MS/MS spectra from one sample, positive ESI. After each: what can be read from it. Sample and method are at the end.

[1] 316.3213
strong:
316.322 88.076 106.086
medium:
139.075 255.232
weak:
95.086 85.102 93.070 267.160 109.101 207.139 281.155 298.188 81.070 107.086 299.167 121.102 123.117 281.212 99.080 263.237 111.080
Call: Best ion formula, uncertain: C19H42NO2+. This scan alone may not settle the call. tR 582 s.
Chance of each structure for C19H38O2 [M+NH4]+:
FA 19:0, CCCCCCCCCCCCCCCCCCC(=O)O: 23%
Methyl stearate, CCCCCCCCCCCCCCCCCC(=O)OC: 15%
none of these: 62%
Annotated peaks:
81.070 C6H9+
85.102 C6H13+
88.076 C4H10NO+
93.070 C7H9+
95.086 C7H11+
99.080 C6H11O+
106.086 C4H12NO2+
107.086 C8H11+
109.101 C8H13+
111.080 C7H11O+
121.102 C9H13+ (C10H29NO2 lost)
123.117 C9H15+ (C10H27NO2 lost)
316.322 C19H42NO2+ (precursor)

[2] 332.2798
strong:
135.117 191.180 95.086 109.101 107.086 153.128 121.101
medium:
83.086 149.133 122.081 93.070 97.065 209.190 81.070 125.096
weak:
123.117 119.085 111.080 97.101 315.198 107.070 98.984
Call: Likely formula C18H34O4 ([M+NH4]+, ion C18H38NO4+). tR 583 s.
Chance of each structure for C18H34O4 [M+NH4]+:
CC(C)CC(C)(C#CC(C)(CC(C)C)OCCO)OCCO: 29%
none of these: 71%
Annotated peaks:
81.070 C6H9+
83.086 C6H11+
93.070 C7H9+
95.086 C7H11+
97.065 C6H9O+
107.086 C8H11+
109.101 C8H13+
119.085 C9H11+
121.101 C9H13+
123.117 C9H15+
125.096 C8H13O+
135.117 C10H15+ (C8H23NO4 lost)
149.133 C11H17+ (C7H21NO4 lost)
153.128 C10H17O+ (C8H21NO3 lost)

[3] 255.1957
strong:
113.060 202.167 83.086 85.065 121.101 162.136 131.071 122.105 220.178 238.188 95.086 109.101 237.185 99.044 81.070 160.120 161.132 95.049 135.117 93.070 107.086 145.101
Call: Likely formula C15H26O3 ([M+H]+, ion C15H27O3+). tR 584 s.
Annotated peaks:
81.070 C6H9+ (C9H18O3 lost)
83.086 C6H11+ (C9H16O3 lost)
85.065 C5H9O+ (C10H18O2 lost)
93.070 C7H9+ (C8H18O3 lost)
95.049 C6H7O+ (C9H20O2 lost)
95.086 C7H11+ (C8H16O3 lost)
99.044 C5H7O2+ (C10H20O lost)
107.086 C8H11+ (C7H16O3 lost)
109.101 C8H13+ (C7H14O3 lost)
113.060 C6H9O2+ (C9H18O lost)
121.101 C9H13+ (C6H14O3 lost)
131.071 C6H11O3+ (C9H16 lost)
135.117 C10H15+ (C5H12O3 lost)
161.132 C12H17+ (C3H10O3 lost)
237.185 C15H25O2+ (H2O lost)

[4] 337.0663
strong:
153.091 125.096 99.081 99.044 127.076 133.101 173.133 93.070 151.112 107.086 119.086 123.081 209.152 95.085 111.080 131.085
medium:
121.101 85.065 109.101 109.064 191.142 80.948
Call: Small ions: 133.101 C10H13+, 127.076 C7H11O2+, 125.096 C8H13O+, 123.081 C8H11O+, 119.086 C9H11+, 109.101 C8H13+, 107.086 C8H11+, 99.081 C6H11O+, 99.044 C5H7O2+, 95.085 C7H11+, 93.070 C7H9+, 85.065 C5H9O+. Candidate ion formulas, none certain: C16H18O4PS+ (81% of fragment height); C14H13N2O8+ (71% of fragment height). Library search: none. tR 584 s.

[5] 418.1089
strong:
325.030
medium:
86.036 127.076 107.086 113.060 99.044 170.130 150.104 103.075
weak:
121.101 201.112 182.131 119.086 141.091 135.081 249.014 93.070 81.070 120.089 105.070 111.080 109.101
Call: Candidate ion formulas, none certain: C15H20N3O11+ (97% of fragment height). If right, neutral C15H19N3O11, [M+H]+. If C15H20N3O11+: assigned ions: 325.030 C12H9N2O9+, 201.112 C10H17O4+, 127.076 C7H11O2+, 121.101 C9H13+, 113.060 C6H9O2+, 107.086 C8H11+, 103.075 C5H11O2+, 99.044 C5H7O2+. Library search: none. tR 584 s.

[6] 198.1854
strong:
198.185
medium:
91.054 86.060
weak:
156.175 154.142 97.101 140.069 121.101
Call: Tentatively the lipid FA 11:1 amide of methylamine (C12H23NO, [M+H]+). tR 586 s.
Annotated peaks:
86.060 C4H8NO+ (C8H16 lost)
91.054 C7H7+ (C5H17NO lost)
97.101 C7H13+ (C5H11NO lost)
121.101 C9H13+ (C3H11NO lost)
156.175 C10H22N+ (C2H2O lost)
198.185 C12H24NO+ (precursor)

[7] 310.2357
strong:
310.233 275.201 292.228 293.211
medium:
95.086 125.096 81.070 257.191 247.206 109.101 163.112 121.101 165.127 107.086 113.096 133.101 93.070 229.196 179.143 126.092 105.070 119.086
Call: Small ions: 113.096 C7H13O+, 109.101 C8H13+, 107.086 C8H11+, 105.070 C8H9+, 95.086 C7H11+, 93.070 C7H9+, 81.070 C6H9+. Formula: undetermined. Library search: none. tR 588 s.

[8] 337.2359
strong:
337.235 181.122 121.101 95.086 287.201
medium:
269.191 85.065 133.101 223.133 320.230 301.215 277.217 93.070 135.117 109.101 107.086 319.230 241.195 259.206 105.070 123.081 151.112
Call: Mass differences fit 2 H2O to 301.215. Small ions: 151.112 C10H15O+, 135.117 C10H15+, 133.101 C10H13+, 123.081 C8H11O+, 121.101 C9H13+, 109.101 C8H13+, 107.086 C8H11+, 105.070 C8H9+, 95.086 C7H11+, 93.070 C7H9+, 85.065 C5H9O+. Formula: undetermined. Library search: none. tR 590 s.

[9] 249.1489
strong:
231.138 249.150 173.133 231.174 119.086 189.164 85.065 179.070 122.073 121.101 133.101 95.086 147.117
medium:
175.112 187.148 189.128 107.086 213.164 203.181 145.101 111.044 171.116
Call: Likely formula C15H20O3 ([M+H]+, ion C15H21O3+). tR 591 s.
Annotated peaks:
85.065 C5H9O+ (C10H12O2 lost)
95.086 C7H11+ (C8H10O3 lost)
107.086 C8H11+ (C7H10O3 lost)
111.044 C6H7O2+ (C9H14O lost)
119.086 C9H11+ (C6H10O3 lost)
121.101 C9H13+ (C6H8O3 lost)
122.073 C8H10O+•
133.101 C10H13+ (C5H8O3 lost)
145.101 C11H13+ (C4H8O3 lost)
147.117 C11H15+ (C4H6O3 lost)
171.116 C13H15+ (C2H6O3 lost)
173.133 C13H17+ (C2H4O3 lost)
175.112 C12H15O+ (C3H6O2 lost)
179.070 C10H11O3+ (C5H10 lost)
187.148 C14H19+ (CH2O3 lost)
189.128 C13H17O+ (C2H4O2 lost)
231.138 C15H19O2+ (H2O lost)
249.150 C15H21O3+ (precursor)

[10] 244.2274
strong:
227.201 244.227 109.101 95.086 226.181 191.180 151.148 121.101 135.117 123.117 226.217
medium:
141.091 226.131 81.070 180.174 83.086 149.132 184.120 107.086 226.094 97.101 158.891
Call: Tentatively N-lauroylethanolamine, CCCCCCCCCCCC(=O)NCCO or a related isomer (C14H29NO2, [M+H]+). tR 595 s.
Annotated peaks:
81.070 C6H9+ (C8H21NO2 lost)
83.086 C6H11+ (C8H19NO2 lost)
95.086 C7H11+ (C7H19NO2 lost)
97.101 C7H13+ (C7H17NO2 lost)
107.086 C8H11+ (C6H19NO2 lost)
109.101 C8H13+ (C6H17NO2 lost)
121.101 C9H13+ (C5H17NO2 lost)
123.117 C9H15+ (C5H15NO2 lost)
149.132 C11H17+ (C3H13NO2 lost)
151.148 C11H19+ (C3H11NO2 lost)
180.174 C12H22N+ (C2H8O2 lost)
191.180 C14H23+ (2 H2O + NH3 lost)
226.217 C14H28NO+ (H2O lost)
227.201 C14H27O2+ (NH3 lost)
244.227 C14H30NO2+ (precursor)

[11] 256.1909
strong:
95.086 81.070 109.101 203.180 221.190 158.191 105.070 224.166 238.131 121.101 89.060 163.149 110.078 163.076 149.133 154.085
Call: Best ion formula, uncertain: C14H26NO3+. tR 600 s.
Annotated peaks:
81.070 C6H9+ (C8H17NO3 lost)
95.086 C7H11+ (C7H15NO3 lost)
105.070 C8H9+ (C6H17NO3 lost)
109.101 C8H13+ (C6H13NO3 lost)
121.101 C9H13+ (C5H13NO3 lost)
149.133 C11H17+ (C3H9NO3 lost)
158.191 C10H24N+ (C4H2O3 lost)
163.149 C12H19+ (C2H7NO3 lost)
224.166 C13H22NO2+ (CH4O lost)

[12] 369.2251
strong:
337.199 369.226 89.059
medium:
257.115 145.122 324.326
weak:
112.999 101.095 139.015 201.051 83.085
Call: Best ion formula, uncertain: C18H34NaO6+. This scan alone may not settle the call. tR 602 s.
Annotated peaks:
145.122 C8H17O2+
337.199 C17H30NaO5+ (CH4O lost)
369.226 C18H34NaO6+ (precursor)

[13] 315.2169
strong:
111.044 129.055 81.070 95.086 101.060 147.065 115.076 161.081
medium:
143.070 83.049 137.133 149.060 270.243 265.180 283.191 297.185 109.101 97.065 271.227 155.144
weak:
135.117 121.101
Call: Likely formula C17H30O5 ([M+H]+, ion C17H31O5+). tR 602 s.
Annotated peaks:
81.070 C6H9+
83.049 C5H7O+
95.086 C7H11+
97.065 C6H9O+
101.060 C5H9O2+
109.101 C8H13+
111.044 C6H7O2+
115.076 C6H11O2+
121.101 C9H13+ (C8H18O5 lost)
129.055 C6H9O3+ (C11H22O2 lost)
135.117 C10H15+ (C7H16O5 lost)
137.133 C10H17+ (C7H14O5 lost)
143.070 C7H11O3+ (C10H20O2 lost)
147.065 C6H11O4+ (C11H20O lost)
149.060 C9H9O2+ (C8H22O3 lost)
155.144 C10H19O+ (C7H12O4 lost)
161.081 C7H13O4+ (C10H18O lost)
265.180 C16H25O3+ (CH6O2 lost)
271.227 C16H31O3+ (CO2 lost)
283.191 C16H27O4+ (CH4O lost)

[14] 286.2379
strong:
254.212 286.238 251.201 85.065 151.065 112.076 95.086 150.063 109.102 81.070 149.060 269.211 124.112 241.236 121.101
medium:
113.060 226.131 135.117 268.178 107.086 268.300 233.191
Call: Best ion formula, uncertain: C16H32NO3+. tR 604 s.
Annotated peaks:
81.070 C6H9+
85.065 C5H9O+
95.086 C7H11+ (C9H21NO3 lost)
107.086 C8H11+ (C8H21NO3 lost)
109.102 C8H13+ (C8H19NO3 lost)
112.076 C6H10NO+ (C10H22O2 lost)
113.060 C6H9O2+ (C10H23NO lost)
121.101 C9H13+ (C7H19NO3 lost)
124.112 C8H14N+ (C8H18O3 lost)
135.117 C10H15+ (C6H17NO3 lost)
233.191 C16H25O+ (2 H2O + NH3 lost)
251.201 C16H27O2+ (H2O + NH3 lost)
254.212 C15H28NO2+ (CH4O lost)
269.211 C16H29O3+ (NH3 lost)
286.238 C16H32NO3+ (precursor)

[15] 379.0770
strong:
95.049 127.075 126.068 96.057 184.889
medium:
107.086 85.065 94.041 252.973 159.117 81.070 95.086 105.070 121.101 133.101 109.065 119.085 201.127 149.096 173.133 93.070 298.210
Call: Small ions: 173.133 C13H17+, 159.117 C12H15+, 133.101 C10H13+, 127.075 C7H11O2+, 121.101 C9H13+, 119.085 C9H11+, 109.065 C7H9O+, 107.086 C8H11+, 105.070 C8H9+, 95.086 C7H11+, 95.049 C6H7O+, 93.070 C7H9+, 85.065 C5H9O+, 81.070 C6H9+. Candidate ion formulas, none certain: C16H20BrN4O2+ (95% of fragment height). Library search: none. tR 608 s.

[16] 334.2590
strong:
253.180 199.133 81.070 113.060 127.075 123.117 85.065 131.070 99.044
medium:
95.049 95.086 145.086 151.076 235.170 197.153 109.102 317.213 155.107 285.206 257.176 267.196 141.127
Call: Likely formula C17H32O5 ([M+NH4]+, ion C17H36NO5+). tR 610 s.
Annotated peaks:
81.070 C6H9+
85.065 C5H9O+
95.049 C6H7O+
95.086 C7H11+
99.044 C5H7O2+
109.102 C8H13+
113.060 C6H9O2+
123.117 C9H15+
127.075 C7H11O2+
131.070 C6H11O3+
141.127 C9H17O+ (C8H19NO4 lost)
145.086 C7H13O3+ (C10H23NO2 lost)
151.076 C9H11O2+ (C8H25NO3 lost)
155.107 C9H15O2+ (C8H21NO3 lost)
235.170 C15H23O2+ (C2H13NO3 lost)
253.180 C15H25O3+ (C2H11NO2 lost)
257.176 C14H25O4+ (C3H11NO lost)
267.196 C16H27O3+ (CH9NO2 lost)
285.206 C16H29O4+ (CH7NO lost)

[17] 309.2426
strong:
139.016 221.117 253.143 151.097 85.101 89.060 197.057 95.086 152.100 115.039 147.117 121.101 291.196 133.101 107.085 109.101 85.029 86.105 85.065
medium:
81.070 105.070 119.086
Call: Likely formula C19H32O3 ([M+H]+, ion C19H33O3+). tR 611 s.
Annotated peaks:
81.070 C6H9+
85.029 C4H5O2+
85.065 C5H9O+
85.101 C6H13+
95.086 C7H11+
105.070 C8H9+
107.085 C8H11+
109.101 C8H13+
115.039 C5H7O3+ (C14H26 lost)
119.086 C9H11+ (C10H22O3 lost)
121.101 C9H13+ (C10H20O3 lost)
133.101 C10H13+ (C9H20O3 lost)
147.117 C11H15+ (C8H18O3 lost)

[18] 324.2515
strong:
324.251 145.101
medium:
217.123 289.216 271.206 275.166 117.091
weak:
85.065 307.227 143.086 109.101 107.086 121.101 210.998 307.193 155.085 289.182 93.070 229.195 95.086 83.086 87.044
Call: Small ions: 121.101 C9H13+, 117.091 C6H13O2+, 109.101 C8H13+, 107.086 C8H11+, 95.086 C7H11+, 93.070 C7H9+, 87.044 C4H7O2+, 85.065 C5H9O+, 83.086 C6H11+. Formula: undetermined. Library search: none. tR 613 s.

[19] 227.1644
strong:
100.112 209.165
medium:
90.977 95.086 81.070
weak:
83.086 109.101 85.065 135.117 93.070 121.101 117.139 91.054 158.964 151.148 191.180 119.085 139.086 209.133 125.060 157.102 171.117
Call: The ion is C13H23O3+. This scan alone may not settle the call. Much of the strong signal is not assigned to this ion. tR 613 s.

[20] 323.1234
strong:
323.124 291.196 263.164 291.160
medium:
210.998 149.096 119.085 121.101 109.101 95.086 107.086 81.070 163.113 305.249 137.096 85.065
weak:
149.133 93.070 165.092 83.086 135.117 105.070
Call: Small ions: 165.092 C10H13O2+, 149.096 C10H13O+, 137.096 C9H13O+, 135.117 C10H15+, 121.101 C9H13+, 119.085 C9H11+, 109.101 C8H13+, 107.086 C8H11+, 105.070 C8H9+, 95.086 C7H11+, 93.070 C7H9+, 85.065 C5H9O+, 83.086 C6H11+, 81.070 C6H9+. Formula: undetermined. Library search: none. tR 614 s.

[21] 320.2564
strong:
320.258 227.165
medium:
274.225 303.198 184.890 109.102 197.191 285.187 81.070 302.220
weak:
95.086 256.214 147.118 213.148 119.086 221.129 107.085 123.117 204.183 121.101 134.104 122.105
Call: Best ion formula, uncertain: C18H35NNaO2+. This ion alone may not settle the call. tR 614 s.

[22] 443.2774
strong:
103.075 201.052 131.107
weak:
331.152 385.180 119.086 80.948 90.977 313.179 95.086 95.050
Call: Best ion formula, uncertain: C20H44O8P+. tR 614 s.
Annotated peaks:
103.075 C5H11O2+
131.107 C7H15O2+
201.052 C5H14O6P+

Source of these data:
Source given for the study: environmental samples
Acquired on: Q Exactive
Material: reef water dissolved organic matter
Setting: coral reef
Dataset: Moorea2021 Diel PearlJam Recharge
Keywords: Coral reefs, DOM
